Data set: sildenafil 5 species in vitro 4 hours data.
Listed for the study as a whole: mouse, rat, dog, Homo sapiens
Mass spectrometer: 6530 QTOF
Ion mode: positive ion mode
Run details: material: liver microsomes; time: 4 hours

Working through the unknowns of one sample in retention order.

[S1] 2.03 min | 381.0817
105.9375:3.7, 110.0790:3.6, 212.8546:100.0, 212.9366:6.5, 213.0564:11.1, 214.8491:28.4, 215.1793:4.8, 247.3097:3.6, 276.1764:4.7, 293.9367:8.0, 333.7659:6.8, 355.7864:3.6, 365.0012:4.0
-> Likely inorganic or metal-containing ion. Confidence 0.65.

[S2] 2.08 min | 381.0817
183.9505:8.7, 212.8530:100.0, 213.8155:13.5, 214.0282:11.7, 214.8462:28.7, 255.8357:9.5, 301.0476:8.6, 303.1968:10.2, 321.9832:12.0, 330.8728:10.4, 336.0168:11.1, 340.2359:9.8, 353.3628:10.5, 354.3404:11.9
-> Likely inorganic or metal-containing ion. A better scan would help confirm this. Confidence 0.72.

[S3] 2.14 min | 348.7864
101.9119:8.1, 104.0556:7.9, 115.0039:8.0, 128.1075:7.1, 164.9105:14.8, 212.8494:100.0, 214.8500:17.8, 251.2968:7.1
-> Likely inorganic or metal-containing ion. Confidence 0.65.

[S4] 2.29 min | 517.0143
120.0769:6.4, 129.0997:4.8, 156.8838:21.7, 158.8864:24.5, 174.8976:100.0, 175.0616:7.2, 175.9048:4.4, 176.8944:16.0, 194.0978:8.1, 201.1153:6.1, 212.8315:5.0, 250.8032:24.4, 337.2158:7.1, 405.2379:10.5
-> Likely inorganic or metal-containing ion. Confidence 0.65.

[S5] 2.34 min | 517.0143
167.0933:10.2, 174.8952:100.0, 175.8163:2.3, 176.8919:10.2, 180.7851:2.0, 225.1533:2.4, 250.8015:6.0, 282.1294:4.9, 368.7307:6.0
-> Likely inorganic or metal-containing ion. Confidence 0.65.

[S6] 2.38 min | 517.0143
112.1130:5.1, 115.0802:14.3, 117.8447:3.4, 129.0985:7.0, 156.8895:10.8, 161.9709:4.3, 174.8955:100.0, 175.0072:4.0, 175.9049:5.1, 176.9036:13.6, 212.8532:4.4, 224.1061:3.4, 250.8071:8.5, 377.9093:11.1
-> Likely inorganic or metal-containing ion. Confidence 0.65.

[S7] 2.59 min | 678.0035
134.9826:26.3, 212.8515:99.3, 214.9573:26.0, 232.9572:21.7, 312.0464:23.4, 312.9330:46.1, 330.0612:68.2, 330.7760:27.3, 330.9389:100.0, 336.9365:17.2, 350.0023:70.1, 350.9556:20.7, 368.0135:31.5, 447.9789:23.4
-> Likely inorganic or metal-containing ion. Confidence 0.65.

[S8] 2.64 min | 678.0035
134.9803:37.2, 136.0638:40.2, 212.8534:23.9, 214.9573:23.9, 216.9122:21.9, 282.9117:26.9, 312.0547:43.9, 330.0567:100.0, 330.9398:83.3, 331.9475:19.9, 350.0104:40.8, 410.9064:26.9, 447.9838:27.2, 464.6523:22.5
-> Likely inorganic or metal-containing ion. Confidence 0.65.

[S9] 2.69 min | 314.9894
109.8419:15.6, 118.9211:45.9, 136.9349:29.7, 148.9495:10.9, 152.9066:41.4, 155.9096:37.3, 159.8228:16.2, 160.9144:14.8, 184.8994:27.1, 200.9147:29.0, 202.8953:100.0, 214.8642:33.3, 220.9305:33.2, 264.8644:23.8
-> Likely inorganic or metal-containing ion. Confidence 0.65.

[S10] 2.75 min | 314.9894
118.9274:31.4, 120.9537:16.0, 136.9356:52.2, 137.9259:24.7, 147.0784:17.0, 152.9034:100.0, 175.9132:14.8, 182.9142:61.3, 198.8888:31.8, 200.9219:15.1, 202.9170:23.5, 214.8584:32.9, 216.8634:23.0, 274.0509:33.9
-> Likely inorganic or metal-containing ion. Confidence 0.65.

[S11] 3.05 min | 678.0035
136.0565:25.7, 174.0157:51.8 C4H4N3O5+, 216.9104:64.3 C3H2KNO4P2+•, 251.0924:27.5, 312.0534:81.2, 313.0377:25.3, 330.0657:100.0, 330.9406:86.9, 331.0446:33.3, 350.0116:29.9, 373.8373:26.9, 410.9036:31.8, 465.9979:42.2 C13H15N3O10P3+, 480.1994:29.2
-> Tentative composition C15H24KN5O17P3+. Confidence 0.57.

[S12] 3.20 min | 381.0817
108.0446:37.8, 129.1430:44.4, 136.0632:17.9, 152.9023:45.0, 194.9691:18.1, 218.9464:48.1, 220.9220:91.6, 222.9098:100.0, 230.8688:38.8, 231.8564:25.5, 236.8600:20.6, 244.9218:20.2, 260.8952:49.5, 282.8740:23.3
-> Likely inorganic or metal-containing ion. Confidence 0.65.

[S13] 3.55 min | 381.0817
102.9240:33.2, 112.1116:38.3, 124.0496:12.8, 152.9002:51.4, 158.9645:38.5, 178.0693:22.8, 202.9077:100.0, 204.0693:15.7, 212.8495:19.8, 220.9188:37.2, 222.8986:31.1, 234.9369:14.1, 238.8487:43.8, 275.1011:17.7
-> Likely inorganic or metal-containing ion. Confidence 0.65.

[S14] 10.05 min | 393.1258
136.0578:45.9, 144.0681:20.2 C9H8N2+•, 150.0464:21.2, 170.0436:31.9 C5H6N4O3+•, 187.0910:20.2 C8H15N2OS+, 224.0736:34.0 C9H12N4OS+•, 255.0892:31.5 C13H11N4O2+, 256.1005:64.7 C12H18NO3S+, 257.0982:20.0 C14H15N3S+•, 283.1233:87.7, 285.1237:44.3 C16H17N2O3+, 337.0624:20.9, 365.0919:100.0 C15H17N4O5S+ (C2H4 lost), 366.0966:27.2
-> [M+H]+ of C17H20N4O5S; best candidate, uncertain: CCCc1nc(C)c2c(=O)[nH]c(-c3cc(S(=O)(=O)O)ccc3OCC)nn12. Confidence 0.69.
Ranked candidates for C17H20N4O5S [M+H]+: CCCc1nc(C)c2c(=O)[nH]c(-c3cc(S(=O)(=O)O)ccc3OCC)nn12: 0.69 | not listed: 0.31

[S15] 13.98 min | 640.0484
101.0712:16.7 C4H9N2O+, 119.0309:4.3, 129.1532:2.2, 136.0638:100.0, 136.1229:3.5, 176.9862:2.3, 278.0914:3.7, 330.0587:9.0, 379.1121:2.2, 428.0312:17.4, 508.0048:5.0 C10H17N5O13P3+, 513.1222:10.6, 516.0834:2.6, 630.7325:5.3
-> Tentatively Nc1ncnc2c1ncn2C1OC(COP(=O)(O)OP(=O)(O)OCC(O)C(O)C(O)C=O)C(O)C1OP(=O)(O)O or a related isomer (C15H24N5O17P3, [M+H]+). Likely class: Purine nucleotides. Confidence 0.52.
Ranked candidates for C15H24N5O17P3 [M+H]+: Nc1ncnc2c1ncn2C1OC(COP(=O)(O)OP(=O)(O)OCC(O)C(O)C(O)C=O)C(O)C1OP(=O)(O)O: 0.06 | Nc1ncnc2c1ncn2C1OC(COP(=O)(O)OP(=O)(O)OCC2OC(O)C(O)C2O)C(O)C1OP(=O)(O)O: 0.05 | ADP-ribose 2'-phosphate, Nc1ncnc2c1ncn2C1OC(COP(=O)(O)OP(=O)(O)OC2OC(CO)C(O)C2O)C(O)C1OP(=O)(O)O: 0.03 | not listed: 0.86

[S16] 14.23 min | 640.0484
101.0682:13.5, 120.0805:6.2 C8H10N+, 136.0618:100.0, 138.9628:8.6, 138.9949:3.7, 226.0847:17.9 C7H17NO5P+, 254.0705:4.0, 267.3213:4.8, 301.1569:6.2, 346.7517:8.6, 361.0997:5.8, 362.1933:13.7, 508.0107:6.8, 511.4534:4.1
-> Tentative composition C15H25N5O17P3+. Likely class: Purine nucleotides. Confidence 0.57.
Ranked candidates for C15H24N5O17P3 [M+H]+: ADP-ribose 1''-phosphate, Nc1ncnc2c1ncn2C1OC(COP(=O)(O)OP(=O)(O)OCC2OC(OP(=O)(O)O)C(O)C2O)C(O)C1O: 0.10 | ADP-ribose 2'-phosphate, Nc1ncnc2c1ncn2C1OC(COP(=O)(O)OP(=O)(O)OC2OC(CO)C(O)C2O)C(O)C1OP(=O)(O)O: 0.06 | Nc1ncnc2c1ncn2C1OC(COP(=O)(O)OP(=O)(O)OCC2OC(O)C(O)C2O)C(O)C1OP(=O)(O)O: 0.03 | not listed: 0.81

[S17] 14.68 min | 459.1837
127.0388:10.2 C6H7O3+, 255.0739:10.2, 255.1234:16.8 C6H19N6O3S+, 256.0909:15.4 C14H14N3S+, 270.9334:13.4, 283.1239:27.3, 284.1299:71.1 C17H18NO3+, 285.1264:48.0, 312.1597:100.0, 313.1643:40.3, 320.0544:21.2, 331.0896:44.2 C18H13N5S+•, 332.0865:14.2 C19H14N3OS+, 349.0870:13.5
-> Tentative composition C21H27N6O4S+. Confidence 0.57.
Ranked candidates for C21H26N6O4S [M+H]+: CCCc1nc(C)c2c(=O)[nH]c(-c3cc(S(=O)(=O)N4C=CNCC4)ccc3OCC)nn12 (in silico): 0.21 | not listed: 0.79

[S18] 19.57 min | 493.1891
101.0760:9.0, 187.0783:15.7, 215.0907:11.2 C8H13N3O4+•, 254.0811:11.3 C7H16N3O5S+, 270.1161:10.2, 283.1211:100.0, 284.1173:36.7 C10H22NO6S+, 299.1107:19.7, 311.1472:46.4, 312.1769:11.2, 331.0753:8.2 C16H15N2O4S+, 365.0883:15.0, 366.0932:15.1 C19H16N3O3S+, 393.1244:15.2 C17H21N4O5S+
-> Ion C21H29N6O6S+, likely [M+H]+ of C21H28N6O6S; structure open. A better scan would help confirm this. Confidence 0.82.

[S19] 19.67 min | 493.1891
254.0832:12.7, 255.0975:12.5 C9H13N5O4+•, 268.1025:12.6, 278.1103:21.5 C8H16N5O6+, 280.8020:9.7, 283.0083:10.0, 283.1208:100.0, 284.1153:17.4 C14H14N5O2+, 311.1553:31.0 C14H23N4O2S+, 336.9879:11.2, 361.1265:10.0 C15H17N6O5+, 365.0833:16.7 C19H15N3O3S+•, 393.1205:13.2, 419.1221:11.2
-> Ion C21H29N6O6S+, likely [M+H]+ of C21H28N6O6S; structure open. A better scan would help confirm this. Confidence 0.84.

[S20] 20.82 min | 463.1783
240.1009:5.0, 254.0814:16.0, 255.1192:10.6, 256.1014:7.0 C12H18NO3S+, 282.1082:6.6, 283.1191:100.0, 284.1245:39.6, 285.1285:5.5, 299.1144:16.1, 300.1232:7.2, 311.1490:23.4 C14H21N3O5+•, 312.1581:7.8, 365.0944:13.8, 393.1260:5.8
-> Tentative composition C20H27N6O5S+. A better scan would help confirm this. Confidence 0.68.
Ranked candidates for C20H26N6O5S [M+H]+: CCCc1nc(C)c2c(=O)[nH]c(-c3cc(S(=O)(=O)NCCNC=O)ccc3OCC)nn12 (in silico): 0.12 | not listed: 0.88

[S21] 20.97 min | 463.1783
166.0963:5.3, 254.0840:10.1, 255.1227:10.5 C11H17N3O4+•, 267.0917:4.8, 282.1112:4.7, 283.1208:100.0, 284.1250:19.2, 296.1239:3.0, 299.1172:14.5, 311.1506:17.5, 312.1588:7.3, 365.0944:13.6 C18H15N5O2S+•, 366.0938:4.1, 393.1216:3.5
-> Tentative composition C20H27N6O5S+. A better scan would help confirm this. Confidence 0.68.
Ranked candidates for C20H26N6O5S [M+H]+: CCCc1nc(C)c2c(=O)[nH]c(-c3cc(S(=O)(=O)NCCNC=O)ccc3OCC)nn12 (in silico): 0.12 | not listed: 0.88

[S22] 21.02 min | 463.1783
226.0800:5.4, 241.0750:3.9, 254.0841:10.9, 255.1157:9.0, 256.0910:4.7 C14H14N3S+, 282.1132:4.2, 283.1202:100.0, 284.1286:19.2, 299.1121:13.9, 300.1166:4.3, 311.1493:18.0 C14H21N3O5+•, 312.1548:8.0, 365.0930:12.6 C15H17N4O5S+ (C5H10N2 lost), 393.1251:6.2 C17H21N4O5S+ (C3H6N2 lost)
-> Tentative composition C20H27N6O5S+. A better scan would help confirm this. Confidence 0.69.
Ranked candidates for C20H26N6O5S [M+H]+: CCCc1nc(C)c2c(=O)[nH]c(-c3cc(S(=O)(=O)NCCNC=O)ccc3OCC)nn12 (in silico): 0.12 | not listed: 0.88

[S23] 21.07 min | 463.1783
239.0873:4.0, 254.0825:8.8 C15H12NO3+, 255.1253:20.2, 256.1021:6.1 C12H18NO3S+, 282.1125:5.3 C9H20N3O5S+, 283.1208:100.0, 284.1252:21.6, 285.1256:8.0, 299.1147:13.5, 300.1190:4.5, 311.1521:19.3, 312.1557:10.3 C14H22N3O5+, 365.0931:12.7 C15H17N4O5S+ (C5H10N2 lost), 393.1277:4.6
-> Tentative composition C20H27N6O5S+. A better scan would help confirm this. Confidence 0.56.
Ranked candidates for C20H26N6O5S [M+H]+: CCCc1nc(C)c2c(=O)[nH]c(-c3cc(S(=O)(=O)NCCNC=O)ccc3OCC)nn12 (in silico): 0.11 | not listed: 0.89

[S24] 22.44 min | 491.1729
166.0970:17.0 C6H10N6+•, 229.1051:15.3, 253.0685:13.3, 255.1117:26.5, 256.1302:11.2 C11H18N3O4+, 271.1153:18.2, 282.1083:9.5, 283.1209:100.0, 284.1272:23.4, 297.1223:9.4, 299.1024:18.6, 311.1512:41.2, 312.1556:15.7, 331.0837:14.4
-> Tentative composition C21H27N6O6S+. A better scan would help confirm this. Confidence 0.73.

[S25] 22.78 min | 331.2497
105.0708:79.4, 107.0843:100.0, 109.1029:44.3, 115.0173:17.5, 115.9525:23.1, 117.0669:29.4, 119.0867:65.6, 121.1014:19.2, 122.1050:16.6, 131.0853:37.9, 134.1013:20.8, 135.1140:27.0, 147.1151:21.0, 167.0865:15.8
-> Tentative composition C18H35O5+. Another ion of the same compound would help confirm this.

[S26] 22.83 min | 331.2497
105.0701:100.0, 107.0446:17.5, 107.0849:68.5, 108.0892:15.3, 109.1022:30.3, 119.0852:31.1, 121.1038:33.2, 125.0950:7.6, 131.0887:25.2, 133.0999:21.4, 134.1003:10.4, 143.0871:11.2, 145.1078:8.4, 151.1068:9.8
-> Tentative composition C18H35O5+. Another ion of the same compound would help confirm this.

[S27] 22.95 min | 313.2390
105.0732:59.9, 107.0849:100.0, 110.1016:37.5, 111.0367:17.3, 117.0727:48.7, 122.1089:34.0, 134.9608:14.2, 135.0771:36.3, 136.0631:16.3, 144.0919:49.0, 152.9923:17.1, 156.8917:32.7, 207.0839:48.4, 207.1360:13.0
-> Tentative composition C18H33O4+. A better scan would help confirm this. Some main peaks are unassigned, so the spectrum may be mixed.

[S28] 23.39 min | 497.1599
182.9014:4.7, 207.9129:4.6, 247.1122:35.6, 261.0787:6.6, 315.1344:11.9, 331.0787:11.2 C19H13N3OS+•, 331.7196:4.7, 333.1313:4.8 C14H17N6O4+, 334.1363:100.0 C18H21N3NaS+, 334.1962:5.7, 335.1371:18.4, 346.1262:12.9, 426.1151:49.4, 469.4128:13.0
-> Tentative composition C21H26N6NaO5S+. Another ion of the same compound would help confirm this. Confidence 0.54.

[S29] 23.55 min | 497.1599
109.0258:19.6, 118.0364:15.4, 131.0721:27.8, 171.0733:22.2, 194.9332:15.9, 334.1393:100.0, 334.2334:9.0, 335.1455:28.0, 336.1585:26.0, 356.4341:4.3, 359.1606:9.6, 399.1224:10.1 C16H20N6NaO3S+ (C5H6O2 lost), 419.9827:5.9, 426.1186:23.3
-> [M+Na]+ of C21H26N6O5S; best candidate, uncertain: CCCc1nc(C)c2c(=O)[nH]c(-c3cc(S(=O)(=O)N4CCNC(=O)C4)ccc3OCC)nn12. Another ion of the same compound would help confirm this. Confidence 0.57.
